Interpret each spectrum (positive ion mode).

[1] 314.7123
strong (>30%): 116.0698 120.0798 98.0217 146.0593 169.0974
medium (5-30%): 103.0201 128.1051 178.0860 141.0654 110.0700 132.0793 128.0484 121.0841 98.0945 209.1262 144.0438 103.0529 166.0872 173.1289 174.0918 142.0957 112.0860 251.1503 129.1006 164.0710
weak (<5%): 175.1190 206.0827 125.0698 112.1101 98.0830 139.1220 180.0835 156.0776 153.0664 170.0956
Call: Fragments with one fitting formula: 98.0945 C6H12N+. No formula scored well. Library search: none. tR 4.2 min.

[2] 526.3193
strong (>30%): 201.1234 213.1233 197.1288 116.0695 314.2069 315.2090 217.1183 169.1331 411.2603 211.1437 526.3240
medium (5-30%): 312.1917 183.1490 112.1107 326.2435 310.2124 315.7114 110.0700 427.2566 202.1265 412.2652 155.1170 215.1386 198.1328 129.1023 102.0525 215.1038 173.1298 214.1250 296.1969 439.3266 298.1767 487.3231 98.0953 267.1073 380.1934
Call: Fragments with one fitting formula: 116.0695 C5H10NO2+, 112.1107 C7H14N+, 102.0525 C4H8NO2+, 98.0953 C6H12N+. No formula scored well. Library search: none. tR 4.3 min.

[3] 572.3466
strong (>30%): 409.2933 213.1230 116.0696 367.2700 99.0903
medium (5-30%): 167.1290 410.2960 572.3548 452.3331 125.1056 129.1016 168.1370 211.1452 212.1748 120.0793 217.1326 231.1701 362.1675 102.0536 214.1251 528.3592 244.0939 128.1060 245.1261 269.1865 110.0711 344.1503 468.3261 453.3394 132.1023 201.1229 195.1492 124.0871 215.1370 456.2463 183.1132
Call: Mass differences fit CO2 to 528.3592. Fragments with one fitting formula: 116.0696 C5H10NO2+, 102.0536 C4H8NO2+, 99.0903 C5H11N2+. No formula scored well. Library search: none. tR 4.5 min.

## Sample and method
Sample origin: Photorhabdus or Xenorhabdus
Acquired on: impact
Preparation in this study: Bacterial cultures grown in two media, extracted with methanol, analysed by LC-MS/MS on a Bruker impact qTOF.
Material: bacterial culture extract
Method: Bruker impact qTOF LC-MS/MS
Extract: methanol
Data set: PhotoXeno Thai screen
